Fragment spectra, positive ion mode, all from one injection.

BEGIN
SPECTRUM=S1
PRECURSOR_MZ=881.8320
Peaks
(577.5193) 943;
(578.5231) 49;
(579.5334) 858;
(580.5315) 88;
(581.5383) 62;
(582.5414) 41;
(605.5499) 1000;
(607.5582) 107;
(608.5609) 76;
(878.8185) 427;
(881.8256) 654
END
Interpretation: Best ion formula, uncertain: C54H109N2O6+. This ion alone may not settle the call. tR 10.9 min.

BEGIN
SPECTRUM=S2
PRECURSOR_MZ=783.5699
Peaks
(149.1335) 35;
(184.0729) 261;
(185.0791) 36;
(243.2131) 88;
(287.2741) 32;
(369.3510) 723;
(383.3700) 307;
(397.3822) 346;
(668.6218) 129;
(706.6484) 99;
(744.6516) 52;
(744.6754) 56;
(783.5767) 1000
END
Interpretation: Tentatively the lipid PC 36:4 (C44H80NO8P, [M+H]+). What was isolated is the M+1 isotope of that ion. tR 11.0 min.

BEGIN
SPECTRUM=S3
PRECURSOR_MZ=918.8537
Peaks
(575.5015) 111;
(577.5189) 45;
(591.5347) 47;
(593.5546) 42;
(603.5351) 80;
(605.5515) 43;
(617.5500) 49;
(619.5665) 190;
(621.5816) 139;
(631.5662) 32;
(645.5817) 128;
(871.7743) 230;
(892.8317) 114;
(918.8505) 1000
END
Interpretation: The ion is C58H112NO6+. Likely class: Glycerolipids. tR 11.0 min.

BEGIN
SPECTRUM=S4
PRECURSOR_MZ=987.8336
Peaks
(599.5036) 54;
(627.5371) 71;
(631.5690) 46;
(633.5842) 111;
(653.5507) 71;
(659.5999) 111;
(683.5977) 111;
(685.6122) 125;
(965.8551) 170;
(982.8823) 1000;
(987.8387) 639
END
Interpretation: The ion is C63H112NaO6+. This ion alone may not settle the call. Some main peaks are unassigned, so the spectrum may be mixed. tR 11.0 min.

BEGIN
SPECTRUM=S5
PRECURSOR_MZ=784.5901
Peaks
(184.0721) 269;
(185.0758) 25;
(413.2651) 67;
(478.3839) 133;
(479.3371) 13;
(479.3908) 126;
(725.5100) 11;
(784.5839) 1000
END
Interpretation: Main product ions: 725.5100 C41H74O8P+, 184.0721 C5H15NO4P+. Likely formula C44H82NO8P ([M+H]+, ion C44H83NO8P+). Likely class: Glycerophospholipids. tR 11.4 min.

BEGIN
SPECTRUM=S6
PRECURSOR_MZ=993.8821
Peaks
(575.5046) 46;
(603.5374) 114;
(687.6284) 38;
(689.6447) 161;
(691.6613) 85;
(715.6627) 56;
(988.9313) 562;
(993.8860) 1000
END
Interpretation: The ion is C63H118NaO6+. This ion alone may not settle the call. tR 11.7 min.

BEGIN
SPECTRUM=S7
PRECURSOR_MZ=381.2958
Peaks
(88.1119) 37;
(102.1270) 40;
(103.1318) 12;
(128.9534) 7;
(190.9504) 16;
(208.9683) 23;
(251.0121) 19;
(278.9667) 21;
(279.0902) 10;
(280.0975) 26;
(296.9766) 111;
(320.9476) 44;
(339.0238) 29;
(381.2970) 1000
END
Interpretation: By mass alone: 102.1270 C6H16N+, 88.1119 C5H14N+. tR 15.5 min.

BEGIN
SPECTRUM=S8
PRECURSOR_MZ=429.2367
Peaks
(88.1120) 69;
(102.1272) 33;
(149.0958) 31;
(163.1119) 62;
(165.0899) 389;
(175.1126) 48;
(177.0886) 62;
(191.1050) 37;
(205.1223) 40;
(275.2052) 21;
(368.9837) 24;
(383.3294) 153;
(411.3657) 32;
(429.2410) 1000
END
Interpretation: By mass alone: 102.1272 C6H16N+, 88.1120 C5H14N+. tR 16.8 min.

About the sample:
Source: Mus musculus
Study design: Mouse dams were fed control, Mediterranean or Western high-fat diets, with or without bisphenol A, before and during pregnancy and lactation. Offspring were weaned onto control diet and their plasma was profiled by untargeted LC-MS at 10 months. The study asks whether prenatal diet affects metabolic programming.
Time: 10 months
Treatment: maternal Western high-fat diet, no BPA
Material: plasma
Title: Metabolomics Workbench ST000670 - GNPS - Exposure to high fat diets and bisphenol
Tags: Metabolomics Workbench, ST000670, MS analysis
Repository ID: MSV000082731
